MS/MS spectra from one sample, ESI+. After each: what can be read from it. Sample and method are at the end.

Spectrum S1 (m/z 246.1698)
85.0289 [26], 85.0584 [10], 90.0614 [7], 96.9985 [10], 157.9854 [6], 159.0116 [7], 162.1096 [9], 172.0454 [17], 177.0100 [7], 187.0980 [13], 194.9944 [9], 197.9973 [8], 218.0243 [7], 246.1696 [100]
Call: Ion formula probably C12H24NO4+. Eluted at 207 s.

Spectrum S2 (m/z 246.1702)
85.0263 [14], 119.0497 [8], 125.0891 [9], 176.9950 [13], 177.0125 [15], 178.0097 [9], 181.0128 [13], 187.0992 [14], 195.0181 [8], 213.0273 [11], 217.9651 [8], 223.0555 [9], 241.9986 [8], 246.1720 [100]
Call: Composition C12H24NO4+; not identified further. This scan alone may not settle the call. Eluted at 208 s.

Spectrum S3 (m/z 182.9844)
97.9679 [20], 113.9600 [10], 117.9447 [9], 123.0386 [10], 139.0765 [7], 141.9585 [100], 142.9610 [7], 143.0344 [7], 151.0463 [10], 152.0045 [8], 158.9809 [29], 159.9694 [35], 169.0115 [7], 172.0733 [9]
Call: Reads as inorganic or metal-containing ion. Confidence 0.80. Eluted at 208 s.

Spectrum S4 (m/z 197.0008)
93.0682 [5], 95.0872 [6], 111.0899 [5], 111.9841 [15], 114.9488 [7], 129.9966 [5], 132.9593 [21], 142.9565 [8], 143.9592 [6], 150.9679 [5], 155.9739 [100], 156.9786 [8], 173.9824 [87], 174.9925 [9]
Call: Reads as inorganic or metal-containing ion. Confidence 0.80. Eluted at 209 s.

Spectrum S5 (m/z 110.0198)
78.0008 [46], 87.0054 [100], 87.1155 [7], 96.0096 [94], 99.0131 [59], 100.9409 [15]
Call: Probably not a sample metabolite as such: magnesium adduct ion, MgC2H4N3O+. This scan alone may not settle the call. Confidence 0.90. Eluted at 209 s.

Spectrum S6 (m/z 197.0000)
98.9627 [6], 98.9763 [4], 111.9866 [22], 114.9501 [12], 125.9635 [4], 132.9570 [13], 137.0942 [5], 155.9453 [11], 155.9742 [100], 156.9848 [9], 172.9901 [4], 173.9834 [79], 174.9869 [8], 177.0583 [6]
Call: Reads as inorganic or metal-containing ion. Confidence 0.80. Eluted at 210 s.

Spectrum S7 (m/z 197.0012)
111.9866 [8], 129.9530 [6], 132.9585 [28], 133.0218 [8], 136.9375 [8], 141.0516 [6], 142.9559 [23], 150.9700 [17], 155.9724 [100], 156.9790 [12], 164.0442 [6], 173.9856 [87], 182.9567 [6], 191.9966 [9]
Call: Reads as inorganic or metal-containing ion. Confidence 0.80. Eluted at 211 s.

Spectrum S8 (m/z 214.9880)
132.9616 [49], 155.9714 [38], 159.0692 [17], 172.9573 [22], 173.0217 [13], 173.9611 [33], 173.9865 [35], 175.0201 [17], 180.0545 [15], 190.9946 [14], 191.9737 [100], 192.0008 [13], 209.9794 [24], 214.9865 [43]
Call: Reads as inorganic or metal-containing ion. This scan alone may not settle the call. Confidence 0.78. Eluted at 220 s.

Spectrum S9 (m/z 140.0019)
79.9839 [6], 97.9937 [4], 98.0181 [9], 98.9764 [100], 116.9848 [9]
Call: Reads as inorganic or metal-containing ion. Confidence 0.65. Eluted at 229 s.

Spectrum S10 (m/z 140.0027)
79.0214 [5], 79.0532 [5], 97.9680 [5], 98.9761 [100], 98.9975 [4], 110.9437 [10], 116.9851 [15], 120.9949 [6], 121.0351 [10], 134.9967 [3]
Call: Reads as inorganic or metal-containing ion. Confidence 0.80. Eluted at 230 s.

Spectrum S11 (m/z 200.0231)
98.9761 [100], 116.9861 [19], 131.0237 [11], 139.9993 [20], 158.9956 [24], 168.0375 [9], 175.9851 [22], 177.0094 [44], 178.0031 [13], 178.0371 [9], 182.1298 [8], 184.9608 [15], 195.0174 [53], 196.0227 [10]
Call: Probably not a sample metabolite as such: calcium adduct ion, CaC6H10NO4+. Confidence 0.97. Eluted at 237 s.

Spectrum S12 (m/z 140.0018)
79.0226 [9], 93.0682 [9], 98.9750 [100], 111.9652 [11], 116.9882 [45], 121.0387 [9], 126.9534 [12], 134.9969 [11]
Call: Reads as inorganic or metal-containing ion. Confidence 0.80. Eluted at 241 s.

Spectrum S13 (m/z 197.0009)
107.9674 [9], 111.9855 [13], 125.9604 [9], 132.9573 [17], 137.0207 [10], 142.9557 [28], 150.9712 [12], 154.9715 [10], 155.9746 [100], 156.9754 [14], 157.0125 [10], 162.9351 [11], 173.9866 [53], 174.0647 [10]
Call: Reads as inorganic or metal-containing ion. Confidence 0.80. Eluted at 241 s.

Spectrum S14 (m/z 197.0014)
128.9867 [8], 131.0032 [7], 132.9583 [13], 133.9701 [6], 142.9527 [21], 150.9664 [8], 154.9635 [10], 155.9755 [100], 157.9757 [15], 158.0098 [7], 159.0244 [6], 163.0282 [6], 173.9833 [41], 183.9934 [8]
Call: Reads as inorganic or metal-containing ion. Confidence 0.80. Eluted at 242 s.

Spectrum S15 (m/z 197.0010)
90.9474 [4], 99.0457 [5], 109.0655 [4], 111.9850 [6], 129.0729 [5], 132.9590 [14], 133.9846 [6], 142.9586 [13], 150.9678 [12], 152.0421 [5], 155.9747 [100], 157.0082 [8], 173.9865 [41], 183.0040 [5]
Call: Reads as inorganic or metal-containing ion. Confidence 0.80. Eluted at 243 s.

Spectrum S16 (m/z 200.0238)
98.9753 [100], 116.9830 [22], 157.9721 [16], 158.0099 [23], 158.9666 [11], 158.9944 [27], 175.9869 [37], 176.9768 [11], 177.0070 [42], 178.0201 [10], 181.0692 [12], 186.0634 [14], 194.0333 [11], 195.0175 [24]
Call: Probably not a sample metabolite as such: calcium adduct ion, CaC6H10NO4+. Confidence 0.97. Eluted at 244 s.

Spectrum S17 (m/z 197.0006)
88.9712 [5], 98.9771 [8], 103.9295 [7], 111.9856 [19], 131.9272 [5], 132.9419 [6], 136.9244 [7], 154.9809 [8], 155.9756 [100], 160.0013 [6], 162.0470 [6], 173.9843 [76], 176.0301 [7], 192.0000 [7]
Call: Reads as inorganic or metal-containing ion. Confidence 0.80. Eluted at 244 s.

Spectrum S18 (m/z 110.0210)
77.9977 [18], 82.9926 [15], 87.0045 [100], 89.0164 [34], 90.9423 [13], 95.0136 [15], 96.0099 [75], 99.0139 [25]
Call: Probably not a sample metabolite as such: magnesium adduct ion, MgC2H7O2Na+. Confidence 0.81. Eluted at 245 s.

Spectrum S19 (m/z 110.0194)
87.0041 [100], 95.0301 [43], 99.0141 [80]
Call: Probably not a sample metabolite as such: magnesium adduct ion, MgC2H7O2Na+. This scan alone may not settle the call. Confidence 0.80. Eluted at 258 s.

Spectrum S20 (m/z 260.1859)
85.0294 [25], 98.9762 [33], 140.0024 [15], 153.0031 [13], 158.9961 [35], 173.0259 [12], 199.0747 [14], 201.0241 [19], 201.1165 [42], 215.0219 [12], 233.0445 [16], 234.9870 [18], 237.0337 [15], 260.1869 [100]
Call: Ion formula probably C13H26NO4+. Much of the strong signal is not assigned to this ion. Eluted at 259 s.

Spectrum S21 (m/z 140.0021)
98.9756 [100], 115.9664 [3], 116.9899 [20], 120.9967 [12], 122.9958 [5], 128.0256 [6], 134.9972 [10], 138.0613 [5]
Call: Reads as inorganic or metal-containing ion. Confidence 0.80. Eluted at 260 s.

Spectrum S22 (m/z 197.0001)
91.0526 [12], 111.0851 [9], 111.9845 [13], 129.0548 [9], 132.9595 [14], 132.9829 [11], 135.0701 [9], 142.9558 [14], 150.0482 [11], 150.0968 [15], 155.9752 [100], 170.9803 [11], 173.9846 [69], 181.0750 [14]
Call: Reads as inorganic or metal-containing ion. This scan alone may not settle the call. Confidence 0.78. Eluted at 260 s.

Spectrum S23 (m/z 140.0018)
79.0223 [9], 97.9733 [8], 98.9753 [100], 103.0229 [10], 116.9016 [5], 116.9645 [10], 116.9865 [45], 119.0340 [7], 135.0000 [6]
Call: Reads as inorganic or metal-containing ion. Confidence 0.80. Eluted at 261 s.

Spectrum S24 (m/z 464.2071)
76.0219 [17] C2H6NS+, 139.1123 [37] C9H15O+, 162.0231 [9] C5H8NO3S+, 177.0330 [21] C5H9N2O3S+, 179.0462 [26] C8H7N2O3+, 308.0925 [100] C10H18N3O6S+ (C9H16O2 lost), 309.0950 [20], 318.1356 [12] C17H20NO5+ (C2H14N2O3S lost), 348.9962 [9], 417.1544 [10], 421.2132 [10], 446.1906 [18], 447.2044 [10] C19H33N3O7S+•, 464.2070 [11] C19H34N3O8S+ precursor
Call: Likely 4-hydroxynonenal glutathione, CCCCCC(O)C(CC=O)SCC(NC(=O)CCC(N)C(=O)O)C(=O)NCC(=O)O or a close isomer (C19H33N3O8S, [M+H]+). Likely class: Carboxylic acids and derivatives. This scan alone may not settle the call. Confidence 0.76. Eluted at 262 s.
Chance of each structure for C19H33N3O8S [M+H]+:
- GSHNA, CCCCCC1OC(O)CC1SCC(NC(=O)CCC(N)C(=O)O)C(=O)NCC(=O)O: 29%
- 4-hydroxynonenal glutathione, CCCCCC(O)C(CC=O)SCC(NC(=O)CCC(N)C(=O)O)C(=O)NCC(=O)O: 19%
- none of these: 52%

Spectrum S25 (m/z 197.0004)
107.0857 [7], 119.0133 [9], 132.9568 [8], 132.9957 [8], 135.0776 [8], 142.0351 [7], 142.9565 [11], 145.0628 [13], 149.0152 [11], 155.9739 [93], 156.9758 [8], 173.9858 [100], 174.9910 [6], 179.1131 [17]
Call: Reads as inorganic or metal-containing ion. Confidence 0.80. Eluted at 263 s.

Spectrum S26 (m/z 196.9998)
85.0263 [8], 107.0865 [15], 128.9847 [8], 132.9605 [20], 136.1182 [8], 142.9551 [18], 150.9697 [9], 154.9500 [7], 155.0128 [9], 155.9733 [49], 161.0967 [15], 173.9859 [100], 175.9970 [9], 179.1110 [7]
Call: Reads as inorganic or metal-containing ion. Confidence 0.80. Eluted at 265 s.

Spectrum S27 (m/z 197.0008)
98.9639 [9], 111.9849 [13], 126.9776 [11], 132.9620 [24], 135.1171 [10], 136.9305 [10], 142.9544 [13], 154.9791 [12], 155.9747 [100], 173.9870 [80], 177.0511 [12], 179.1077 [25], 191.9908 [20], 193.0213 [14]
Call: Reads as inorganic or metal-containing ion. Confidence 0.80. Eluted at 268 s.

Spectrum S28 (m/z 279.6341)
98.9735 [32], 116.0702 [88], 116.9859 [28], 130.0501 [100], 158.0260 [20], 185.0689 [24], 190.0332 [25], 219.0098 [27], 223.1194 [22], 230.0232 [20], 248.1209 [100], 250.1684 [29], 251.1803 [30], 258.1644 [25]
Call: Unassigned. Eluted at 269 s.

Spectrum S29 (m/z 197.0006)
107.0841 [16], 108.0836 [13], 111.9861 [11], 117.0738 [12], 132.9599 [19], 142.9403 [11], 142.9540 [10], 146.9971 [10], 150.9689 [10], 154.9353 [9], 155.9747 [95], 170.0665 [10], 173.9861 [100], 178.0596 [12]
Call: Reads as inorganic or metal-containing ion. Confidence 0.80. Eluted at 269 s.

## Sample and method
Source: Mus musculus
Acquired on: Bruker impact HD (Q-TOF)
Study design: Maternal and fetal metabolites of pregnant mice at embryonic day 16.5 were profiled by LC-MS.
Sample: time: embryonic day 16.5
Dataset: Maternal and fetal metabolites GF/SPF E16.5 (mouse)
Keywords: Fetomaternal, Germ-Free, Pregnancy, Microbiome
